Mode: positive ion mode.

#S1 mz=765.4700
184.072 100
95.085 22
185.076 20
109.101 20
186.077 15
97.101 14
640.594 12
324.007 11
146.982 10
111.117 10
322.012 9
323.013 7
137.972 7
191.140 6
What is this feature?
Small ions: 109.101 C8H13+, 97.101 C7H13+, 95.085 C7H11+. Eluted at 56.5 min.

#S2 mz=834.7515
535.490 100
549.510 83
589.526 60
563.534 55
817.747 30 C52H99NO5+•
575.527 23
561.510 18 C36H67NO3+•
521.476 9
603.555 7
537.446 4
577.562 4
547.491 4
184.021 3
536.103 3
Identity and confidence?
Tentative composition C52H100NO6+. This scan alone may not settle the call. Eluted at 66.7 min.

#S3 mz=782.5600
184.073 100
146.981 17 C2H5NaO4P+
599.499 11
577.517 7 C37H69O4+
264.267 3
124.999 2
391.320 1
363.287 1
723.489 1
Identity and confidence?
Tentative composition C42H82NNaO8P+. Likely class: Glycerophospholipids. Eluted at 57.9 min.

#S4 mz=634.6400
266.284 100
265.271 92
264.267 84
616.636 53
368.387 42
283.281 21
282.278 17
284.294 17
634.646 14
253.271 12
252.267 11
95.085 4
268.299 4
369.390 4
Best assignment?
Likely inorganic or metal-containing ion. This scan alone may not settle the call. Eluted at 61.0 min.

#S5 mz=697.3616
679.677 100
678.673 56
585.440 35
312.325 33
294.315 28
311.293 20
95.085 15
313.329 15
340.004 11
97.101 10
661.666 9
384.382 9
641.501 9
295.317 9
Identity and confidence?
Small ions: 97.101 C7H13+, 95.085 C7H11+. Eluted at 61.6 min.

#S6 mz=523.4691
95.085 100 C7H11+
109.101 63 C8H13+
123.116 34 C9H15+
97.101 26 C7H13+
523.468 13 C33H63O4+ (precursor)
137.132 13 C10H17+
111.116 13 C8H15+
211.205 7 C14H27O+
121.101 5 C9H13+
93.070 4
151.147 4
239.236 4
256.262 4
135.116 3
What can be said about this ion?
Tentative composition C33H63O4+. Eluted at 66.4 min.

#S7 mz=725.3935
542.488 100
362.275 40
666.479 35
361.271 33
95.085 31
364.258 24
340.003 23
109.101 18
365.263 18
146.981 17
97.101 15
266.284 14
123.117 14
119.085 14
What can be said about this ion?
Small ions: 123.117 C9H15+, 119.085 C9H11+, 109.101 C8H13+, 97.101 C7H13+, 95.085 C7H11+. Eluted at 60.7 min.

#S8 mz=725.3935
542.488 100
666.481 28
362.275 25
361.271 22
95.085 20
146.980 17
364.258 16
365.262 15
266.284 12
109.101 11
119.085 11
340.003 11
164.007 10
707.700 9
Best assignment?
Small ions: 119.085 C9H11+, 109.101 C8H13+, 95.085 C7H11+. Eluted at 65.5 min.

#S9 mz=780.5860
420.285 100 C21H43NO5P+
392.271 72
389.294 29
361.266 24
762.597 23
639.566 15 C43H75O3+
420.942 4
393.282 4
721.495 2
184.018 2
394.308 2
294.273 1
388.298 1
364.253 1
Identity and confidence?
Probably PE O-40:5, C45H82NO7P, as [M+H]+. This scan alone may not settle the call. Eluted at 53.4 min.

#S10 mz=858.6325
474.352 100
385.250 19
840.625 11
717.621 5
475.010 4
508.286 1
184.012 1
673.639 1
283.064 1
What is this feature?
Tentative composition C51H89NO7P+. Eluted at 55.9 min.

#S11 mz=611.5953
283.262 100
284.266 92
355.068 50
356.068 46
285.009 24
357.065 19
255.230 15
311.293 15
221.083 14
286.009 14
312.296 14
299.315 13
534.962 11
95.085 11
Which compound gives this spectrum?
Tentative composition C39H79O4+. This scan alone may not settle the call. Much of the strong signal is not assigned to this ion. Eluted at 62.7 min.

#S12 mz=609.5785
95.085 100 C7H11+
109.101 69 C8H13+
355.068 51
97.101 49 C7H13+
123.116 37 C9H15+
497.270 35
268.299 35
111.116 28 C8H15+
96.088 26
591.627 19
496.259 17
291.792 14
135.116 13 C10H15+
137.132 13 C10H17+
Annotation?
Tentative composition C39H77O4+. Eluted at 60.1 min.

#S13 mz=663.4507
495.263 100 C30H40O4P+
439.201 66 C26H32O4P+
551.326 18 C34H48O4P+
383.138 17 C22H24O4P+
278.283 7
264.267 7
368.387 5
265.271 4
279.286 4
292.298 4
293.301 3
312.325 3
607.388 2
294.315 2
Annotation?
Likely Tris(2,4-di-tert-butylphenyl)phosphate, CC(C)(C)c1ccc(OP(=O)(Oc2ccc(C(C)(C)C)cc2C(C)(C)C)Oc2ccc(C(C)(C)C)cc2C(C)(C)C)c(C(C)(C)C)c1 or a close isomer (C42H63O4P, [M+H]+). Likely class: Organic phosphoric acids and derivatives. Eluted at 60.8 min.
Structure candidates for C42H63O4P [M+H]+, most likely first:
- 0.42 Tris(2,4-di-tert-butylphenyl)phosphate, CC(C)(C)c1ccc(OP(=O)(Oc2ccc(C(C)(C)C)cc2C(C)(C)C)Oc2ccc(C(C)(C)C)cc2C(C)(C)C)c(C(C)(C)C)c1
- 0.03 tris(3,5-ditert-butylphenyl) phosphate, CC(C)(C)c1cc(OP(=O)(Oc2cc(C(C)(C)C)cc(C(C)(C)C)c2)Oc2cc(C(C)(C)C)cc(C(C)(C)C)c2)cc(C(C)(C)C)c1
- 0.55 not listed

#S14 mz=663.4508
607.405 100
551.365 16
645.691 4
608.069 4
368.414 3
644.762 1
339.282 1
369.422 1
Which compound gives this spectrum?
Tentative composition C42H64O4P+. This scan alone may not settle the call. Eluted at 61.8 min.

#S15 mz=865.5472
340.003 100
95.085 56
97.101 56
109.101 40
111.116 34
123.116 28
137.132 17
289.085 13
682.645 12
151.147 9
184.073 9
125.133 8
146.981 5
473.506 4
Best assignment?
Small ions: 151.147 C11H19+, 137.132 C10H17+, 123.116 C9H15+, 111.116 C8H15+, 109.101 C8H13+, 97.101 C7H13+, 95.085 C7H11+. Eluted at 66.2 min.

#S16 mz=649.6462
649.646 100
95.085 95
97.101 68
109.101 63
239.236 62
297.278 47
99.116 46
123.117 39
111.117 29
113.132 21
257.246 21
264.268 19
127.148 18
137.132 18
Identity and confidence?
Candidate ion formulas, none certain: C43H85O3+ (score 0.87, explains 93%). The first would be C43H84O3 as [M+H]+. Under C43H85O3+: fragment formulas: 297.278 C19H37O2+, 257.246 C16H33O2+, 239.236 C16H31O+, 137.132 C10H17+, 127.148 C9H19+, 123.117 C9H15+, 113.132 C8H17+, 111.117 C8H15+, 109.101 C8H13+, 99.116 C7H15+, 97.101 C7H13+, 95.085 C7H11+. Eluted at 66.5 min.

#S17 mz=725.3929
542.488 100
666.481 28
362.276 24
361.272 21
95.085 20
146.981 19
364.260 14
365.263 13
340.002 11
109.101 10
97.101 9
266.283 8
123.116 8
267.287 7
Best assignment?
Small ions: 123.116 C9H15+, 109.101 C8H13+, 97.101 C7H13+, 95.085 C7H11+. Eluted at 64.4 min.

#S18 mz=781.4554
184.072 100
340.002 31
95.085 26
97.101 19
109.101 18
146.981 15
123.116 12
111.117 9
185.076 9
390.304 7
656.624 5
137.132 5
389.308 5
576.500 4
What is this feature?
Small ions: 123.116 C9H15+, 111.117 C8H15+, 109.101 C8H13+, 97.101 C7H13+, 95.085 C7H11+. Eluted at 64.3 min.

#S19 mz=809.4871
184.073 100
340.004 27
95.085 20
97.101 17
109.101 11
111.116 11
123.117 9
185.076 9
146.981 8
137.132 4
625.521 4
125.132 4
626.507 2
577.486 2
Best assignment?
Small ions: 123.117 C9H15+, 111.116 C8H15+, 109.101 C8H13+, 97.101 C7H13+, 95.085 C7H11+. Eluted at 62.4 min.

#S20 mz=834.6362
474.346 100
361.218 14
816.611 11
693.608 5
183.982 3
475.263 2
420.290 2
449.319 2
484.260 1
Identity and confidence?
Ion formula C49H89NO7P+; adduct and structure open. Likely class: Glycerophospholipids. This scan alone may not settle the call. Eluted at 56.5 min.

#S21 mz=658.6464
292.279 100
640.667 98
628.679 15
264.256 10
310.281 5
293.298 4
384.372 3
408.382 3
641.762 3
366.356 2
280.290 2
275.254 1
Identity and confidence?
Ion formula C44H84NO2+; adduct and structure open. This scan alone may not settle the call. Much of the strong signal is not assigned to this ion. Eluted at 60.2 min.

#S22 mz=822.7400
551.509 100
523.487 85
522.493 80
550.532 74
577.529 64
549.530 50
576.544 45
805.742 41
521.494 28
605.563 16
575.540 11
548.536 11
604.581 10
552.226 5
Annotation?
Tentative composition C51H98NO6+. What was isolated is the M+2 isotope of that ion. Eluted at 66.0 min.

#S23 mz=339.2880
339.288 100 C21H39O3+ (precursor)
121.101 17 C9H13+
95.085 16 C7H11+
135.116 15 C10H15+
97.101 15 C7H13+
109.101 12 C8H13+
149.132 9 C11H17+
265.251 6 C18H33O+ (loss of C3H6O2)
111.116 6 C8H15+
107.085 6 C8H11+
123.116 5 C9H15+
247.241 5 C18H31+ (loss of C3H8O3)
93.070 4 C7H9+
163.147 4 C12H19+
What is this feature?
Ion C21H39O3+, likely [M+H-H2O]+ of C21H40O4; structure open. Eluted at 56.6 min.

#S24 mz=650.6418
650.643 100 C42H84NO3+ (precursor)
284.294 31 C18H38NO+
632.630 24 C42H82NO2+ (loss of H2O)
266.284 19 C18H36N+
384.376 8
633.628 8
285.299 6
454.928 4
267.726 4
227.286 4
577.287 4
209.928 4
210.932 3
172.807 3
What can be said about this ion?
Tentatively the lipid Cer 42:1;O2 (C42H83NO3, [M+H]+). This scan alone may not settle the call. Eluted at 58.3 min.

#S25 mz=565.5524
95.085 100 C7H11+
109.101 63 C8H13+
97.101 41 C7H13+
282.278 37
310.309 34
123.116 31 C9H15+
297.278 19 C19H37O2+
99.117 13 C7H15+
137.132 12 C10H17+
111.117 12 C8H15+
239.236 11 C16H31O+
257.247 9 C16H33O2+
309.327 6
151.147 5 C11H19+
Annotation?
Tentative composition C37H73O3+. Another ion of the same compound would help confirm this. Eluted at 60.0 min.

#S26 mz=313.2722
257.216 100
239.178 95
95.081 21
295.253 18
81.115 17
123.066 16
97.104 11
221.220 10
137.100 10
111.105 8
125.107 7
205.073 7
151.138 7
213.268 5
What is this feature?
Ion formula C19H37O3+; adduct and structure open. This scan alone may not settle the call. Much of the strong signal is not assigned to this ion. Eluted at 64.3 min.

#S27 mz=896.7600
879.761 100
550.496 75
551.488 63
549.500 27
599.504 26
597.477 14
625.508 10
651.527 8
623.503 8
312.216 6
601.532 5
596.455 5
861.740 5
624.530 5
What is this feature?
Tentative composition C57H100NO6+. What was isolated is the M+2 isotope of that ion. Eluted at 65.4 min.

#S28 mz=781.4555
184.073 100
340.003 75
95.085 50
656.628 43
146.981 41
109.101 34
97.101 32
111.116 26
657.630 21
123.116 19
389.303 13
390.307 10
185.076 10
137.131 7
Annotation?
Small ions: 137.131 C10H17+, 123.116 C9H15+, 111.116 C8H15+, 109.101 C8H13+, 97.101 C7H13+, 95.085 C7H11+. Eluted at 60.1 min.

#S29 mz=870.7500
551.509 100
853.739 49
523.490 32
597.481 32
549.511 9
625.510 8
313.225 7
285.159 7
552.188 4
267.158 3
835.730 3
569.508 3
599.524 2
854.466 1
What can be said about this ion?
Tentative composition C55H100NO6+. This scan alone may not settle the call. Eluted at 66.7 min.

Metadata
Sample origin: Homo sapiens
MS platform: LTQ Orbitrap Velos
Preparation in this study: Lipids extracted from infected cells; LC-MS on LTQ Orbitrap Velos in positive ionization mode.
Strain: 2B4
Treatment: icSARS-CoV delta ORF6 mutant infection
Dose: MOI 5
Time: 60 h post-infection
Material: cells
Method: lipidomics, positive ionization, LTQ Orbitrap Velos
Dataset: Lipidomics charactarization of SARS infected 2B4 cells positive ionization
Tags: proteomics
